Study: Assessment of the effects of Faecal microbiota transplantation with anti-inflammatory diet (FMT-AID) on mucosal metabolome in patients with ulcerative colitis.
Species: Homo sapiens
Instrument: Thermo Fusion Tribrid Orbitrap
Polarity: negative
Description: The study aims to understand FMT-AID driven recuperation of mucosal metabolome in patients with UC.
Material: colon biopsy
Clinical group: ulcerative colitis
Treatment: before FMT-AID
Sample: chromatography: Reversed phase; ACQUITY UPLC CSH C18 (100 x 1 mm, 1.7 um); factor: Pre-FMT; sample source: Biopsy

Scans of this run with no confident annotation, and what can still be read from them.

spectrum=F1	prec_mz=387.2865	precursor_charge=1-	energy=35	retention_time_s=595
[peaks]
50.930 = 7%
59.014 = 11% C2H3O2-
65.096 = 7%
75.008 = 14% C2H3O3-
79.957 = 8%
96.960 = 9%
102.056 = 100% C4H8NO2-
161.820 = 8%
295.228 = 15% C18H31O3- (loss of C2H8N2O2)
311.168 = 32%
373.446 = 8%
Ion formula probably C20H39N2O5-. A better scan would help confirm this. Confidence 0.73.
Ranked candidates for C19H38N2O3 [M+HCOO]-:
Lauramidopropyl betaine, CCCCCCCCCCCC(=O)NCCC[N+](C)(C)CC(=O)[O-] (0.22)
something else (0.78)

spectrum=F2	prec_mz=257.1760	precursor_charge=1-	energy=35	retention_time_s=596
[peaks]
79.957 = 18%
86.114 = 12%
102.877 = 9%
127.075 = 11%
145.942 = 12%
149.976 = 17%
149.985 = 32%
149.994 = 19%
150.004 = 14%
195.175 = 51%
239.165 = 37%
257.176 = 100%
Tentatively Tetradecanedioic acid, O=C(O)CCCCCCCCCCCCC(=O)O or a related isomer (C14H26O4, [M-H]-).

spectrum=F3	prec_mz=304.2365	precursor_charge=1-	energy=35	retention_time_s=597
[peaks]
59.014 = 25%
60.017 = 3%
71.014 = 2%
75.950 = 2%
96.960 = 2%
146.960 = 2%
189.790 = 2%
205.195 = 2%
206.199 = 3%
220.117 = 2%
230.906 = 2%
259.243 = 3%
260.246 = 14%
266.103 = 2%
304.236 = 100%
Likely the lipid FA 20:4 (C20H32O2, [M-H]-). What was isolated is the M+1 isotope of that ion. Confidence 0.88.

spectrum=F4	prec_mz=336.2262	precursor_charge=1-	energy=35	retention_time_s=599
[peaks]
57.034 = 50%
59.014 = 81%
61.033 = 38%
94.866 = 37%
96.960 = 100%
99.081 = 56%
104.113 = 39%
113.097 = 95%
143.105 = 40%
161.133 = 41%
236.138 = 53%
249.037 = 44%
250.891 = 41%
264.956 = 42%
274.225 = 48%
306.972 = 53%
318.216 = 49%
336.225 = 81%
Ion formula C20H31O4-; adduct and structure open. What was isolated is the M+1 isotope of that ion.

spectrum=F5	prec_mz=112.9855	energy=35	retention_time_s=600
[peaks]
68.995 = 100% CF3- (loss of CO2)
84.990 = 3%
99.006 = 2%
112.985 = 3% C2F3O2- precursor
[M-H]- of C2HF3O2, probably Trifluoroacetic acid, O=C(O)C(F)(F)F. Confidence 0.81.
Ranked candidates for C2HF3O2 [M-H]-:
Trifluoroacetic acid, O=C(O)C(F)(F)F (0.81)
something else (0.19)

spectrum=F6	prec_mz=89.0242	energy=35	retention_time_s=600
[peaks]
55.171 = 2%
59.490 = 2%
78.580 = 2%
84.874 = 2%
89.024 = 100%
Ion formula C3H5O3-; adduct and structure open. A better scan would help confirm this.

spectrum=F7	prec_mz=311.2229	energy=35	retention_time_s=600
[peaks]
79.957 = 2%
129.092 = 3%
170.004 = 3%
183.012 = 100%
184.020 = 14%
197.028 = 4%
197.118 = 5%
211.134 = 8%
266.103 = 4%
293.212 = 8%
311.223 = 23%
Ion formula C18H31O4-; adduct and structure open. The spectrum may be mixed.

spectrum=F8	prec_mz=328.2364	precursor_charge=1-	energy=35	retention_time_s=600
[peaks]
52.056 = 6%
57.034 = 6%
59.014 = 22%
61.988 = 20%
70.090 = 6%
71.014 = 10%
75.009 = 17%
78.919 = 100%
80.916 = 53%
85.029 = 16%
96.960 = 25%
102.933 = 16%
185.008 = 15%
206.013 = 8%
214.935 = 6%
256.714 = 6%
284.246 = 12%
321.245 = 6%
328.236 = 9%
Ion formula C22H31O2-; adduct and structure open. What was isolated is the M+1 isotope of that ion.

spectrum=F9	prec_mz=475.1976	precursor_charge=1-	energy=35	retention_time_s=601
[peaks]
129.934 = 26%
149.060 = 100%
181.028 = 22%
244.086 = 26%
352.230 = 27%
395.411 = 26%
Ion formula probably C25H31O9-. A better scan would help confirm this.

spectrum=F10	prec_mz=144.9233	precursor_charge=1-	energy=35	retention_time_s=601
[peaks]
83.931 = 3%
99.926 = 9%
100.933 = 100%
Likely inorganic or metal-containing ion. Confidence 0.80.

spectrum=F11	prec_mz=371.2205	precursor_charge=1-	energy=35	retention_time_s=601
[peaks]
55.970 = 6%
59.014 = 15% C2H3O2-
95.890 = 6%
96.131 = 6%
107.899 = 8%
127.027 = 6%
259.243 = 17% C19H31-
284.267 = 6%
303.233 = 100% C20H31O2- (loss of CHNaO2)
349.344 = 7%
355.225 = 6%
371.220 = 27% C21H32NaO4- precursor
Likely the lipid FA 20:4 (C20H32O2, [M-H+HCOONa]-). Another ion of the same compound would help confirm this. Confidence 0.86.

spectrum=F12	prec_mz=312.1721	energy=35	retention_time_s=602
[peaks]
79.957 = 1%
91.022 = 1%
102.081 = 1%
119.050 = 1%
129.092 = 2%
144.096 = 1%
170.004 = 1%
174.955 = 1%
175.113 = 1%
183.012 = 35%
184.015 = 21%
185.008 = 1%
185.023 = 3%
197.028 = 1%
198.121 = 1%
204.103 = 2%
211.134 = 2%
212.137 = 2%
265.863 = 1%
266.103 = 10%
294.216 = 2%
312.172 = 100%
Likely formula C17H28O3S ([M-H]-, ion C17H27O3S-). Likely class: Benzene and substituted derivatives. What was isolated is the M+1 isotope of that ion. Confidence 0.93.

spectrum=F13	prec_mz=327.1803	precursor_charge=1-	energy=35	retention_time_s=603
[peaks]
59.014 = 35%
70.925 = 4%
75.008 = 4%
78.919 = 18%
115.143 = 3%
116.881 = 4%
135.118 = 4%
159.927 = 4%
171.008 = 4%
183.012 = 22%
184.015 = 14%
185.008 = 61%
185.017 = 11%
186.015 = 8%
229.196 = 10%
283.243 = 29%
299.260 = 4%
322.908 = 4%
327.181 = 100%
Unknown. The spectrum may be mixed.

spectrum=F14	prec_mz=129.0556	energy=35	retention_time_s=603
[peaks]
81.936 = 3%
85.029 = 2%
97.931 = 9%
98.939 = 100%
Ion formula C6H9O3-; adduct and structure open. May be an in-source fragment. Much of the strong signal is not assigned to this ion.

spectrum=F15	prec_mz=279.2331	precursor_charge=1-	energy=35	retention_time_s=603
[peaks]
59.013 = 18% C2H3O2-
76.981 = 9%
96.960 = 24%
124.862 = 10%
135.118 = 14% C10H15-
141.995 = 9%
179.107 = 13% C11H15O2-
189.164 = 11% C14H21- (loss of C4H10O2)
217.196 = 10% C16H25- (loss of C2H6O2)
264.193 = 11%
279.233 = 100% C18H31O2- precursor
Ion formula probably C18H31O2-. Confidence 0.72.

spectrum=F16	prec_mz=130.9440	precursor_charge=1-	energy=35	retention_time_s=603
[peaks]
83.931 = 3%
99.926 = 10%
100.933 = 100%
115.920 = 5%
Likely inorganic or metal-containing ion. Confidence 0.80.

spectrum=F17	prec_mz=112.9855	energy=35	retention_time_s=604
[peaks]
68.995 = 100% CF3- (loss of CO2)
84.990 = 5% CF3O- (loss of CO)
112.985 = 3% C2F3O2- precursor
[M-H]- of C2HF3O2, probably Trifluoroacetic acid, O=C(O)C(F)(F)F. Likely class: Carboxylic acids and derivatives. Confidence 0.81.
Ranked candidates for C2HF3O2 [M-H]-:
Trifluoroacetic acid, O=C(O)C(F)(F)F (0.81)
something else (0.19)

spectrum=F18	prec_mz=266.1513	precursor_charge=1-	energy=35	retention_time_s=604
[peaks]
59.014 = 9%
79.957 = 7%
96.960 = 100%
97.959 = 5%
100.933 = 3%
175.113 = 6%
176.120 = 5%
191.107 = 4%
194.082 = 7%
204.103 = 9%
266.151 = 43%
Likely Dodecyl sulfate, CCCCCCCCCCCCOS(=O)(=O)O or a close isomer (C12H26O4S, [M-H]-). Likely class: Organic sulfuric acids and derivatives. What was isolated is the M+1 isotope of that ion. Confidence 0.74. The spectrum may be mixed.

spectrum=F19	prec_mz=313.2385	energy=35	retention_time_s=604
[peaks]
57.034 = 3% C3H5O-
59.013 = 7% C2H3O2-
91.022 = 6%
99.081 = 10% C6H11O-
127.076 = 4% C7H11O2-
127.112 = 7% C8H15O-
129.092 = 10% C7H13O2-
155.107 = 4% C9H15O2-
171.102 = 8% C9H15O3-
179.925 = 3%
183.012 = 4%
183.139 = 16% C11H19O2-
184.015 = 8%
185.008 = 38%
185.016 = 5%
185.118 = 9% C10H17O3-
186.015 = 6%
199.134 = 24% C11H19O3-
201.113 = 20% C10H17O4-
277.217 = 7% C18H29O2- (loss of 2 H2O)
295.227 = 48% C18H31O3- (loss of H2O)
313.238 = 100% C18H33O4- precursor
Likely formula C18H34O4 ([M-H]-, ion C18H33O4-). Likely class: Fatty Acyls. Confidence 0.98.
Ranked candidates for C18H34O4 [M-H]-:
9-hydroxy-9-(5-pentyloxolan-2-yl)nonanoic acid, CCCCCC1CCC(C(O)CCCCCCCC(=O)O)O1 (0.13)
CCCCCC(O)C1CCC(CCCCCCCC(=O)O)O1 (in silico) (0.06)
something else (0.81)

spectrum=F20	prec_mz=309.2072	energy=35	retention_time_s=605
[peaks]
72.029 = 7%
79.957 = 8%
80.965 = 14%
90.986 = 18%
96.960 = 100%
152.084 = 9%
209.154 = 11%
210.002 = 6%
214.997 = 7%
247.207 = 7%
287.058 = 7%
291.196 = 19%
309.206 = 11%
Likely formula C18H30O4 ([M-H]-, ion C18H29O4-).

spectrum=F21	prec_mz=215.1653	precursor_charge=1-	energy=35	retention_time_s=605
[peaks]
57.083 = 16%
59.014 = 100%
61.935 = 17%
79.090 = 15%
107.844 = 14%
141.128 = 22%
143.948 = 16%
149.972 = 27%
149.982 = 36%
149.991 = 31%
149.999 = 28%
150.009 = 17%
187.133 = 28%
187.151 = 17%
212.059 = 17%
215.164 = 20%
Ion formula C12H23O3-; adduct and structure open. A better scan would help confirm this. Much of the strong signal is not assigned to this ion.

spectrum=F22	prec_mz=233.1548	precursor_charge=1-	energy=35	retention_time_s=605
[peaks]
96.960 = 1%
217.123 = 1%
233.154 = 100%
Ion formula C15H21O2-; adduct and structure open.
